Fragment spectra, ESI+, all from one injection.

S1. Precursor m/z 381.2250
# major
71.0859 [C5H11+] / 81.0701 [C6H9+] / 93.0699 [C7H9+] / 95.0855 [C7H11+] / 99.0441 [C5H7O2+] / 99.0805 [C6H11O+] / 107.0855 [C8H11+] / 109.0647 [C7H9O+] / 109.1013 [C8H13+] / 121.1012 / 125.0962 / 165.0911 [C10H13O2+] / 209.1170 [C12H17O3+] / 295.1579 / 313.1679 / 381.2242 [C19H34NaO6+ (precursor)]
# minor
57.0703 [C4H9+] / 69.0702 [C5H9+] / 71.0495 [C4H7O+] / 74.0967 / 85.0648 [C5H9O+] / 97.0648 [C6H9O+] / 111.0804 [C7H11O+] / 119.0853 [C9H11+] / 123.0806 / 127.0756 [C7H11O2+] / 127.1114 [C8H15O+] / 133.1011 [C10H13+] / 135.0804 [C9H11O+] / 135.1169 [C10H15+] / 139.1119 [C9H15O+] / 147.1174 [C11H15+] / 149.0960 [C10H13O+] / 163.0755 [C10H11O2+] / 163.1120 [C11H15O+] / 363.2902
Annotation: Ion formula probably C19H34NaO6+. This ion alone may not settle the call. Retention time: 4.0 min.

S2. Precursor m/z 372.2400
# major
55.0547 [C4H7+] / 67.0546 [C5H7+] / 69.0702 [C5H9+] / 71.0858 [C5H11+] / 79.0545 [C6H7+] / 81.0700 [C6H9+] / 83.0857 [C6H11+] / 93.0699 [C7H9+] / 95.0855 [C7H11+] / 97.0649 [C6H9O+] / 97.1012 [C7H13+] / 99.0441 [C5H7O2+] / 99.0804 [C6H11O+] / 107.0855 [C8H11+] / 109.0648 [C7H9O+] / 109.1011 [C8H13+] / 111.0805 [C7H11O+] / 119.0856 [C9H11+] / 121.1011 / 123.0803 / 125.0962 / 133.1010 [C10H13+] / 137.0961 [C9H13O+] / 139.0753 [C8H11O2+] / 149.0963 [C10H13O+] / 151.1117 [C10H15O+] / 155.1067 [C9H15O2+] / 161.0961 [C11H13O+] / 163.0755 [C10H11O2+] / 167.1066 [C10H15O2+] / 175.0965 [C8H15O4+] / 179.1067 [C11H15O2+] / 183.1014 [C10H15O3+] / 189.1120 [C9H17O4+] / 281.2104 [C17H29O3+ (C2H5NO3 lost)] / 355.2117 [C19H31O6+ (NH3 lost)]
Annotation: Ion formula probably C19H34NO6+. A better scan would help confirm this. Retention time: 3.5 min.

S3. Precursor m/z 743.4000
# major
57.0704 [C4H9+] / 83.0857 [C6H11+] / 97.1012 [C7H13+] / 125.0961 / 189.1122 [C9H17O4+] / 227.1279 [C12H19O4+] / 483.3680 [C28H51O6+] / 484.3716
# minor
55.0548 [C4H7+] / 67.0546 [C5H7+] / 69.0338 [C4H5O+] / 69.0702 [C5H9+] / 71.0859 [C5H11+] / 79.0545 [C6H7+] / 81.0701 [C6H9+] / 85.1013 [C6H13+] / 87.0442 [C4H7O2+] / 89.0598 [C4H9O2+] / 93.0699 [C7H9+] / 95.0856 [C7H11+] / 107.0855 [C8H11+] / 109.1012 [C8H13+] / 111.1169 [C8H15+] / 123.1168 [C9H15+] / 125.1323 / 126.0996 / 133.0860 [C6H13O3+] / 135.0804 [C9H11O+] / 143.1070 [C8H15O2+] / 153.0912 [C9H13O2+] / 171.1018 [C9H15O3+] / 177.1126 [C8H17O4+] / 239.2370 [C16H31O+] / 245.1384 / 313.2730 [C19H37O3+] / 447.3469 [C28H47O4+]
Annotation: Tentatively the lipid PI 25:1;O2 (C34H63O15P, [M+H]+). Retention time: 4.4 min.

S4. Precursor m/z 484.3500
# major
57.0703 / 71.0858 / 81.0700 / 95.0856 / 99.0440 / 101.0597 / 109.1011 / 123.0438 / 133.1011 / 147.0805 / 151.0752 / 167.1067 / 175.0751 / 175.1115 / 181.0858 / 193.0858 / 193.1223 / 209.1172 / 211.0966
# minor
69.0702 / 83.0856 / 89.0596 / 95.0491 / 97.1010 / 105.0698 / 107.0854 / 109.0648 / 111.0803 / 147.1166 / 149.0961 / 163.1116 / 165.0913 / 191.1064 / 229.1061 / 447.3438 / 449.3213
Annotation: Small ions: 147.1166 C11H15+, 133.1011 C10H13+, 109.1011 C8H13+, 107.0854 C8H11+, 105.0698 C8H9+, 97.1010 C7H13+, 95.0856 C7H11+, 89.0596 C4H9O2+, 83.0856 C6H11+, 81.0700 C6H9+, 71.0858 C5H11+, 69.0702 C5H9+, 57.0703 C4H9+. Retention time: 5.5 min.

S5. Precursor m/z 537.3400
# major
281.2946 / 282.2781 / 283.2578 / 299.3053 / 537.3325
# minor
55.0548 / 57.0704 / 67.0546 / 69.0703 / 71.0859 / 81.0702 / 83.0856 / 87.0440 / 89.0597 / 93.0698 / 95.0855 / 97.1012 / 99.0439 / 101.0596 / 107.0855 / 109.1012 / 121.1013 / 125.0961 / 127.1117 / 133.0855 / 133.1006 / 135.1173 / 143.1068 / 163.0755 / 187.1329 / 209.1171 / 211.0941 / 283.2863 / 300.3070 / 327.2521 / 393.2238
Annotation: Ion formula probably C28H50NaO8+. This ion alone may not settle the call. Some main peaks are unassigned, so the spectrum may be mixed. Retention time: 5.2 min.

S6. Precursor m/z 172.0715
# major
130.0612 [C4H8N3O2+ (C2H2O lost)]
# minor
59.0608 [C2H7N2+] / 60.0447 / 70.0403 / 72.0447 [C3H6NO+] / 83.0856 / 85.0761 / 89.0711 [C3H9N2O+ (C3HNO2 lost)] / 90.9766 / 100.1121 / 101.0712 / 112.0758 / 113.0345 / 113.0712 / 130.1592 / 131.0655 / 131.0813 / 172.0720 [C6H10N3O3+ (precursor)]
Annotation: Ion C6H10N3O3+, likely [M+H]+ of C6H9N3O3; structure open. A better scan would help confirm this. Retention time: 7.5 min.
Candidates for C6H9N3O3 [M+H]+, with the chance of each: CC(=O)NC1CNC(=O)NC1=O (in silico): 0.08; N-(4-methyl-2,5-dioxoimidazolidin-4-yl)acetamide, CC(=O)NC1(C)NC(=O)NC1=O: 0.08; N-[(2,5-dioxoimidazolidin-4-yl)methyl]acetamide, CC(=O)NCC1NC(=O)NC1=O: 0.06; N-(3-methyl-2,5-dioxoimidazolidin-4-yl)acetamide, CC(=O)NC1C(=O)NC(=O)N1C: 0.04; none of these: 0.74

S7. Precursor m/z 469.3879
# major
81.0701 [C6H9+] / 127.0756 [C7H11O2+] / 135.1167 [C10H15+] / 153.1274 [C10H17O+] / 177.1274 [C12H17O+] / 195.1379 [C12H19O2+] / 213.1488 [C12H21O3+]
# minor
57.0704 [C4H9+] / 67.0547 [C5H7+] / 69.0702 [C5H9+] / 71.0859 [C5H11+] / 83.0855 [C6H11+] / 85.0651 [C5H9O+] / 89.0599 / 93.0696 [C7H9+] / 95.0856 [C7H11+] / 97.0645 [C6H9O+] / 97.1013 [C7H13+] / 99.0441 [C5H7O2+] / 101.0596 [C5H9O2+] / 107.0856 [C8H11+] / 109.1006 [C8H13+] / 111.0808 [C7H11O+] / 119.0862 [C9H11+] / 121.1014 / 125.0599 [C7H9O2+] / 129.0543 [C6H9O3+] / 136.1205 / 139.0750 [C8H11O2+] / 149.1324 [C11H17+] / 151.1117 [C10H15O+] / 154.1307 / 159.1167 [C12H15+] / 167.1431 [C11H19O+] / 196.1412 / 211.1330 [C12H19O3+]
Annotation: Ion formula probably C28H53O5+. This ion alone may not settle the call. Retention time: 5.7 min.

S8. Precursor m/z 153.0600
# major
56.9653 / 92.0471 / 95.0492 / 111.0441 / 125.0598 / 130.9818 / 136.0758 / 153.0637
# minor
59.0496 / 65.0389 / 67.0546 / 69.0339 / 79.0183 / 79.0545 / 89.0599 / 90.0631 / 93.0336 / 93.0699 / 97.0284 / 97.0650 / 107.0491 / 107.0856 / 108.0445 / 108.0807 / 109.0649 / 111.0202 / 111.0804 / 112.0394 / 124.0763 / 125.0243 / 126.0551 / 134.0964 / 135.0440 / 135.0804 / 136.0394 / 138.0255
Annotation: Ion formula probably C5H6N5O+. What was isolated is the M+1 isotope of that ion. Retention time: 0.4 min.

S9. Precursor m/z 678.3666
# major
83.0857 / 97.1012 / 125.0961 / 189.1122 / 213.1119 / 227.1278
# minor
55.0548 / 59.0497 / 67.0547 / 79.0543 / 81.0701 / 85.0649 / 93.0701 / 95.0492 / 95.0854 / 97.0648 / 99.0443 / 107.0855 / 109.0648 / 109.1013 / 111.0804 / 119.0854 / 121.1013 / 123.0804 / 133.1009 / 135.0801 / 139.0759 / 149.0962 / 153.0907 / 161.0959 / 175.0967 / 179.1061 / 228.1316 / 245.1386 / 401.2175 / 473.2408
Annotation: Small ions: 133.1009 C10H13+, 119.0854 C9H11+, 109.1013 C8H13+, 107.0855 C8H11+, 97.1012 C7H13+, 95.0854 C7H11+, 93.0701 C7H9+, 83.0857 C6H11+, 81.0701 C6H9+, 79.0543 C6H7+, 67.0547 C5H7+, 59.0497 C3H7O+, 55.0548 C4H7+. Tentative formulas, best first: C32H56NO14+, score 0.18. Retention time: 3.4 min.

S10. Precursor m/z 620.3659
# major
97.1012 [C7H13+] / 107.0855 [C8H11+] / 125.0961 / 189.1120 [C9H17O4+] / 227.1280 [C12H19O4+] / 245.1378 [C12H21O5+]
# minor
55.0547 [C4H7+] / 67.0546 [C5H7+] / 69.0703 [C5H9+] / 71.0859 [C5H11+] / 79.0544 [C6H7+] / 81.0701 [C6H9+] / 83.0493 [C5H7O+] / 83.0857 [C6H11+] / 93.0700 [C7H9+] / 95.0857 [C7H11+] / 97.0649 [C6H9O+] / 99.0805 [C6H11O+] / 109.0649 [C7H9O+] / 109.1010 [C8H13+] / 121.1013 / 123.0804 / 133.1010 [C10H13+] / 135.0805 [C9H11O+] / 137.0961 [C9H13O+] / 151.0751 [C9H11O2+] / 153.0910 [C9H13O2+] / 161.0962 [C11H13O+] / 163.1117 [C11H15O+] / 165.0908 [C10H13O2+] / 171.1018 [C9H15O3+] / 183.1013 [C10H15O3+] / 213.1120 [C11H17O4+] / 228.1314 / 337.1052 [C20H17O5+] / 415.2293
Annotation: Ion formula probably C30H54NO12+. Retention time: 3.8 min.

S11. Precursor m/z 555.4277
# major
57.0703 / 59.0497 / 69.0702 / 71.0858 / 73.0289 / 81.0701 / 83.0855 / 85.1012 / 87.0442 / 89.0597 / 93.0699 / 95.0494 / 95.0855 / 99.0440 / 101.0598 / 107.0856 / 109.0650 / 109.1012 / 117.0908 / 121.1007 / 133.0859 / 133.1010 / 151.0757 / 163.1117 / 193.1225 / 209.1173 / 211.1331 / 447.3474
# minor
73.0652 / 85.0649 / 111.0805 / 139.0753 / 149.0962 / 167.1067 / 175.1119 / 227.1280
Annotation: Small ions: 133.1010 C10H13+, 109.1012 C8H13+, 107.0856 C8H11+, 95.0855 C7H11+, 93.0699 C7H9+, 89.0597 C4H9O2+, 87.0442 C4H7O2+, 85.1012 C6H13+, 83.0855 C6H11+, 81.0701 C6H9+, 73.0652 C4H9O+, 73.0289 C3H5O2+, 71.0858 C5H11+, 69.0702 C5H9+, 59.0497 C3H7O+, 57.0703 C4H9+. Tentative formulas, best first: C32H59O7+, score 0.29. Retention time: 5.2 min.

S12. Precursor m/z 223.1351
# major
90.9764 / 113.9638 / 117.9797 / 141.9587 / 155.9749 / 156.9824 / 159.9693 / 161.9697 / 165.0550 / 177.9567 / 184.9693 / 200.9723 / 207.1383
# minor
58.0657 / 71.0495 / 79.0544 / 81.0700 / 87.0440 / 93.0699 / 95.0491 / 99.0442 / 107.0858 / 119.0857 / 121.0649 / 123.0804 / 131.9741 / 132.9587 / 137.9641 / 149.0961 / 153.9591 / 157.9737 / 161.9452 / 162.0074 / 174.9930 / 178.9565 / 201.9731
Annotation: Small ions: 107.0858 C8H11+, 79.0544 C6H7+, 71.0495 C4H7O+. Retention time: 8.2 min.

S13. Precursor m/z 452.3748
# major
81.0700 [C6H9+] / 89.0599 / 111.0441 [C6H7O2+] / 133.1014 [C10H13+] / 161.0962 [C11H13O+] / 179.1067 [C11H15O2+]
# minor
57.0704 [C4H9+] / 69.0704 [C5H9+] / 71.0857 [C5H11+] / 73.0287 [C3H5O2+] / 79.0545 [C6H7+] / 83.0857 [C6H11+] / 85.1012 [C6H13+] / 93.0701 [C7H9+] / 95.0855 [C7H11+] / 97.0284 [C5H5O2+] / 105.0698 [C8H9+] / 107.0854 [C8H11+] / 109.0648 [C7H9O+] / 121.1013 / 133.0857 / 135.0807 [C9H11O+] / 135.1172 [C10H15+] / 145.1223 [C8H17O2+] / 151.1113 [C10H15O+] / 153.1280 [C10H17O+] / 155.0705 [C8H11O3+] / 159.1168 [C12H15+] / 163.1325 [C8H19O3+] / 174.1449 / 177.1270 [C12H17O+] / 195.1380 [C12H19O2+] / 217.1076 / 255.1588 [C14H23O4+] / 317.1947 / 447.3453
Annotation: Ion formula probably C27H50NO4+. Retention time: 5.8 min.

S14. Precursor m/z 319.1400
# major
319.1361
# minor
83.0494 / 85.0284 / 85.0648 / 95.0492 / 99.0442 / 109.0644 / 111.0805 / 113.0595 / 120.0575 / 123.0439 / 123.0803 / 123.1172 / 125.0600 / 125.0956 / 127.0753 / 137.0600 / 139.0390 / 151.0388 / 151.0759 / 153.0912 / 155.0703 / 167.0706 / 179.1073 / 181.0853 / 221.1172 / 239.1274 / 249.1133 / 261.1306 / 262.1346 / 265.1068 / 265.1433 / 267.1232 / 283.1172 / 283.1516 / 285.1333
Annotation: Small ions: 123.1172 C9H15+, 85.0284 C4H5O2+. Retention time: 1.6 min.

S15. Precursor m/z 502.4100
# major
57.0704 [C4H9+] / 67.0546 [C5H7+] / 71.0858 [C5H11+] / 81.0700 [C6H9+] / 83.0857 [C6H11+] / 95.0855 [C7H11+] / 109.1011 [C8H13+] / 111.0803 [C7H11O+] / 173.1173 [C9H17O3+] / 229.1433 [C12H21O4+] / 313.2731 [C19H37O3+] / 467.3736 [C28H51O5+ (H2O + NH3 lost)]
# minor
63.9007 / 69.0702 [C5H9+] / 83.0493 [C5H7O+] / 85.0648 [C5H9O+] / 85.1012 [C6H13+] / 89.0600 / 97.0648 [C6H9O+] / 97.1015 [C7H13+] / 99.0444 [C5H7O2+] / 119.0857 [C9H11+] / 121.1007 / 137.0960 [C9H13O+] / 155.1069 [C9H15O2+] / 173.1321 [C13H17+] / 181.1225 [C11H17O2+] / 193.1231 [C12H17O2+] / 209.1163 [C12H17O3+] / 219.0993 / 233.1147 / 247.1308 / 261.1456 / 314.2757 / 447.3474 / 468.3782
Annotation: Ion formula probably C28H56NO6+. Retention time: 5.6 min.

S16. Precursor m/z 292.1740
# major
95.0491 [C6H7O+] / 99.0436 [C5H7O2+] / 101.0600 [C5H9O2+] / 123.0438 [C7H7O2+] / 139.0389 [C7H7O3+] / 165.0912 [C10H13O2+] / 229.0023
# minor
58.9150 / 84.9598 / 85.0283 [C4H5O2+] / 93.0699 [C7H9+] / 93.0905 / 97.0648 [C6H9O+] / 107.0857 [C8H11+] / 125.0603 [C7H9O2+] / 130.0859 [C6H12NO2+] / 147.0436 [C9H7O2+] / 151.0750 [C9H11O2+] / 155.0697 [C8H11O3+] / 165.0538 / 180.2281 / 200.9848 / 211.0959 [C11H15O4+ (C2H11NO2 lost)] / 220.2178 / 239.0910 / 247.0130 / 257.1004 / 267.9900
Annotation: Ion formula probably C13H26NO6+. A better scan would help confirm this. Retention time: 0.8 min.
Candidates for C13H25NO6 [M+H]+, with the chance of each: CCCCCCC(=O)NC(C=O)C(O)C(O)C(O)CO: 0.18; none of these: 0.82

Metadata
Organism or sample type: Homo sapiens
Instrument: Q Exactive
Time: day 3
Material: arm skin swab
Method: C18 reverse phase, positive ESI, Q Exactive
Extract: ethanol-water (9:1)
Accession: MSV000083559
